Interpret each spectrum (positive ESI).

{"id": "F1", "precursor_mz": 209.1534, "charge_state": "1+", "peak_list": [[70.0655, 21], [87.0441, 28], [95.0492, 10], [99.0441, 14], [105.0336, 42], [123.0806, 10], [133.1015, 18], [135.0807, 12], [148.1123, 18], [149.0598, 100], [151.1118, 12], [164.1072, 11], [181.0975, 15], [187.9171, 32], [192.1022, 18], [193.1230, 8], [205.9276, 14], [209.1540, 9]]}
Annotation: Small ions: 164.1072 C10H14NO+, 151.1118 C10H15O+, 148.1123 C10H14N+, 135.0807 C9H11O+, 133.1015 C10H13+, 123.0806 C8H11O+, 99.0441 C5H7O2+, 95.0492 C6H7O+, 87.0441 C4H7O2+. It comes off at 67 s.

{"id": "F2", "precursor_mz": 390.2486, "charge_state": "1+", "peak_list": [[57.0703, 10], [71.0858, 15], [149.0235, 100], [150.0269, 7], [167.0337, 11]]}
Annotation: Small ions: 71.0858 C5H11+, 57.0703 C4H9+. It comes off at 479 s.

{"id": "F3", "precursor_mz": 116.1070, "charge_state": "1+", "peak_list": [[55.0547, 10, "C4H7+ (loss of C2H7NO)"], [56.0500, 11, "C3H6N+ (loss of C3H8O)"], [58.0656, 8, "C3H8N+ (loss of C3H6O)"], [59.0608, 7], [60.0448, 7, "C2H6NO+ (loss of C4H8)"], [70.0654, 32, "C4H8N+ (loss of C2H6O)"], [71.0606, 6], [72.0810, 68, "C4H10N+ (loss of C2H4O)"], [73.0763, 20], [74.0602, 4, "C3H8NO+ (loss of C3H6)"], [74.0967, 5, "C4H12N+ (loss of C2H2O)"], [75.0555, 7], [77.0136, 4], [81.0701, 7, "C6H9+ (loss of H2O + NH3)"], [98.0965, 60, "C6H12N+ (loss of H2O)"], [99.0998, 4], [100.1121, 100], [116.1071, 30, "C6H14NO+ (precursor)"]]}
Annotation: Ion formula C6H14NO+; adduct and structure open. (p = 1.00). It comes off at 452 s.

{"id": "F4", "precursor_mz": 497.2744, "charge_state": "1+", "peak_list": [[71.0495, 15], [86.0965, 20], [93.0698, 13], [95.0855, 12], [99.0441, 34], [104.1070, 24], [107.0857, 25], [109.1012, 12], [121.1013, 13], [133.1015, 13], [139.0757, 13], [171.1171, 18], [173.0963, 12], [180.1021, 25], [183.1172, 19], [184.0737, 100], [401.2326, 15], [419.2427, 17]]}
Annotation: Small ions: 171.1171 C13H15+, 139.0757 C8H11O2+, 133.1015 C10H13+, 121.1013 C9H13+, 109.1012 C8H13+, 107.0857 C8H11+, 104.1070 C5H14NO+, 99.0441 C5H7O2+, 95.0855 C7H11+, 93.0698 C7H9+, 86.0965 C5H12N+, 71.0495 C4H7O+. It comes off at 200 s.

{"id": "F5", "precursor_mz": 501.2482, "charge_state": "1+", "peak_list": [[59.0496, 100, "C3H7O+"], [67.0546, 14, "C5H7+"], [81.0336, 19, "C5H5O+"], [81.0700, 11, "C6H9+"], [95.0491, 79, "C6H7O+"], [99.0442, 14, "C5H7O2+"], [105.0700, 11, "C8H9+"], [107.0857, 14, "C8H11+"], [117.0912, 26, "C6H13O2+"], [119.0857, 16, "C9H11+"], [121.1014, 12, "C9H13+"], [133.1015, 18, "C10H13+"], [145.1014, 14, "C11H13+"], [147.1170, 15, "C11H15+"], [157.1012, 13, "C12H13+"], [159.1169, 12, "C12H15+"], [275.1429, 13, "C20H19O+"], [363.1950, 12, "C24H27O3+"]]}
Annotation: Likely formula C28H36O8 ([M+H]+, ion C28H37O8+). (p = 0.90). It comes off at 239 s.

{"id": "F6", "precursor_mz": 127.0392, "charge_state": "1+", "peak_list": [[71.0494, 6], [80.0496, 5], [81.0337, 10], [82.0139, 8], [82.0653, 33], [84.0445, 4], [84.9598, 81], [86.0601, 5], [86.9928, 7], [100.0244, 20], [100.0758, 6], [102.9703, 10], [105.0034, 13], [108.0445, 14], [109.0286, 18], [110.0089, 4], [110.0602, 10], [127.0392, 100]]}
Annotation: Ion formula C6H7O3+; adduct and structure open. Another ion of the same compound would help confirm this. Much of the strong signal is not assigned to this ion. It comes off at 547 s.

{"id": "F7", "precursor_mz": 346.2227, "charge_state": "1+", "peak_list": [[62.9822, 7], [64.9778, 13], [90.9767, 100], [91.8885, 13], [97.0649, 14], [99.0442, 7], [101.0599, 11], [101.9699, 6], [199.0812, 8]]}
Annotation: Small ions: 101.0599 C5H9O2+, 99.0442 C5H7O2+, 97.0649 C6H9O+. It comes off at 413 s.

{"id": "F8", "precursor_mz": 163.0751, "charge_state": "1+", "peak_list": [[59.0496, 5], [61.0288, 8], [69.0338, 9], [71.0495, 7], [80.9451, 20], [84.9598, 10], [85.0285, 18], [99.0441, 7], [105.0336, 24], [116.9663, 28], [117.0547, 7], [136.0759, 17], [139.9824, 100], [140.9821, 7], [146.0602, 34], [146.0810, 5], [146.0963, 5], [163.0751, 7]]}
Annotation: Best ion formula, uncertain: C10H11O2+. A better scan would help confirm this. Much of the strong signal is not assigned to this ion. It comes off at 54 s.

{"id": "F9", "precursor_mz": 256.1290, "charge_state": "1+", "peak_list": [[70.0654, 11, "C4H8N+"], [71.0495, 17, "C4H7O+"], [72.0811, 7, "C4H10N+"], [89.0597, 10, "C4H9O2+"], [99.0440, 8, "C5H7O2+"], [101.0598, 7, "C5H9O2+"], [121.0649, 7, "C8H9O+"], [123.0443, 9, "C7H7O2+"], [140.0821, 17, "C6H10N3O+"], [148.1123, 8, "C10H14N+"], [156.0293, 13, "C6H6NO4+"], [167.0857, 46], [168.0890, 8], [175.1234, 11], [192.1136, 19, "C10H14N3O+ (loss of CH2O2 + H2O)"], [210.1239, 32, "C10H16N3O2+ (loss of CH2O2)"], [238.1179, 18, "C11H16N3O3+ (loss of H2O)"], [256.1292, 100, "C11H18N3O4+ (precursor)"]]}
Annotation: Best ion formula, uncertain: C11H18N3O4+. (p = 0.64). It comes off at 47 s.

{"id": "F10", "precursor_mz": 441.2272, "charge_state": "1+", "peak_list": [[67.0546, 23, "C5H7+"], [81.0699, 20, "C6H9+"], [95.0491, 100, "C6H7O+"], [95.0855, 28, "C7H11+"], [105.0701, 18, "C8H9+"], [107.0856, 32, "C8H11+"], [109.0651, 19, "C7H9O+"], [119.0859, 18, "C9H11+"], [121.1013, 20, "C9H13+"], [131.0860, 18, "C10H11+"], [133.1017, 18, "C10H13+"], [135.0808, 20, "C9H11O+"], [147.0806, 21, "C10H11O+"], [147.1172, 19, "C11H15+"], [149.0962, 23, "C10H13O+"], [157.1014, 21, "C12H13+"], [185.1328, 25, "C14H17+"], [231.1384, 17, "C15H19O2+"]]}
Annotation: Likely formula C26H32O6 ([M+H]+, ion C26H33O6+). (p = 0.78). It comes off at 240 s.

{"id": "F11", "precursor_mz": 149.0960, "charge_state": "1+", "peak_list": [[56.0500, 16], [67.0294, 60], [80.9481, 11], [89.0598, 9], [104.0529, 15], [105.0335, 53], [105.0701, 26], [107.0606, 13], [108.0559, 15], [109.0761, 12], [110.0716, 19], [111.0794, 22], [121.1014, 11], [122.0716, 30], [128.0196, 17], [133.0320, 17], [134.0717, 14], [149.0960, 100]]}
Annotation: Best ion formula, uncertain: C10H13O+. It comes off at 395 s.

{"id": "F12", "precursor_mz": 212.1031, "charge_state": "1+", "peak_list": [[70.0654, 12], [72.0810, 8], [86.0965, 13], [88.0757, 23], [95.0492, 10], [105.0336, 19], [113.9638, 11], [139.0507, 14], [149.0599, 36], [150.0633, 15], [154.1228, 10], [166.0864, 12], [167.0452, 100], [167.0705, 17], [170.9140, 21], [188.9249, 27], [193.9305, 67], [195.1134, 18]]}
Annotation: Ion formula C9H14N3O3+; adduct and structure open. A better scan would help confirm this. It comes off at 47 s.

{"id": "F13", "precursor_mz": 454.0837, "charge_state": "1+", "peak_list": [[119.0732, 8], [121.0761, 3], [133.0763, 11, "C8H9N2+"], [144.9511, 100, "C5H2ClOS+"], [145.0762, 8, "C9H9N2+"], [145.9547, 6], [146.0840, 14, "C9H10N2+•"], [146.9480, 21, "C4ClO4+"], [147.0919, 6, "C9H11N2+"], [173.1074, 10, "C11H13N2+"], [209.0923, 18, "C10H13N2O3+"], [223.1077, 6, "C11H15N2O3+"], [249.1233, 11, "C13H17N2O3+"], [264.1341, 4], [454.0833, 10, "C19H21ClN3O6S+ (precursor)"]]}
Annotation: Tentatively O=C(O)COCCNc1ccc(N2CC(CNC(=O)c3ccc(Cl)s3)OC2=O)cc1 or a related isomer (C19H20ClN3O6S, [M+H]+). (p = 0.52). It comes off at 198 s.
Candidates for C19H20ClN3O6S [M+H]+, with the chance of each: O=C(O)COCCNc1ccc(N2CC(CNC(=O)c3ccc(Cl)s3)OC2=O)cc1, p=0.38; O=C(NCC1CN(c2ccc(N(CCO)C(=O)CO)cc2)C(=O)O1)c1ccc(Cl)s1, p=0.18; none of these, p=0.44

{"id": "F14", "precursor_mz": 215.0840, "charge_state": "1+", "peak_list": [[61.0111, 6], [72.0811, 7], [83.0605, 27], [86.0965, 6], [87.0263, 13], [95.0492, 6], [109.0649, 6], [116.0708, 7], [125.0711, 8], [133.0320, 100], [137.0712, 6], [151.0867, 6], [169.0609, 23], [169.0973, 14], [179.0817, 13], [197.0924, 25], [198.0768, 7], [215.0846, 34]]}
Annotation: Small ions: 169.0973 C8H13N2O2+, 151.0867 C8H11N2O+, 137.0712 C7H9N2O+, 125.0711 C6H9N2O+, 116.0708 C5H10NO2+, 109.0649 C7H9O+, 95.0492 C6H7O+, 86.0965 C5H12N+, 83.0605 C4H7N2+, 72.0811 C4H10N+. It comes off at 40 s.

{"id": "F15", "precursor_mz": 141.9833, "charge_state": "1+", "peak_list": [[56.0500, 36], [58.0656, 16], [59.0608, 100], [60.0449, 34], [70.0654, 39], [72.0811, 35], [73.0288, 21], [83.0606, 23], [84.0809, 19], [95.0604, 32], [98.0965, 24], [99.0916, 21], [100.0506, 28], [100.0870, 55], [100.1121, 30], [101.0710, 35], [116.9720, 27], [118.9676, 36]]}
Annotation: No annotation. It comes off at 494 s.

{"id": "F16", "precursor_mz": 368.2066, "charge_state": "1+", "peak_list": [[97.0648, 11, "C6H9O+"], [101.0599, 20, "C5H9O2+"], [125.0963, 13, "C8H13O+"], [177.0549, 13, "C10H9O3+"], [189.0549, 23, "C11H9O3+"], [203.0708, 12], [209.1177, 13, "C12H17O3+"], [217.0858, 54], [218.0896, 11], [224.0375, 11], [287.1637, 11, "C18H23O3+ (loss of CH7NO3)"], [297.1487, 31, "C19H21O3+ (loss of H9NO3)"], [315.1591, 100, "C19H23O4+ (loss of 2 H2O + NH3)"], [316.1629, 25], [333.1698, 84, "C19H25O5+ (loss of H2O + NH3)"], [334.1726, 13], [351.1837, 12], [368.2120, 23]]}
Annotation: Likely formula C19H26O6 ([M+NH4]+, ion C19H30NO6+). (p = 0.86). It comes off at 231 s.

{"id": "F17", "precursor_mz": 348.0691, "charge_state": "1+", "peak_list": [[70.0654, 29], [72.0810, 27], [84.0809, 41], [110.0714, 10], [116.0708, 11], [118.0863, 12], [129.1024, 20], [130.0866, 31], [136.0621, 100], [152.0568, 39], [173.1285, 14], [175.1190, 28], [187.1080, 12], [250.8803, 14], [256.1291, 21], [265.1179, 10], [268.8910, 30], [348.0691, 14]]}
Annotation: Small ions: 136.0621 C5H6N5+, 130.0866 C6H12NO2+, 129.1024 C6H13N2O+, 118.0863 C5H12NO2+, 116.0708 C5H10NO2+, 110.0714 C5H8N3+, 84.0809 C5H10N+, 72.0810 C4H10N+, 70.0654 C4H8N+. It comes off at 18 s.

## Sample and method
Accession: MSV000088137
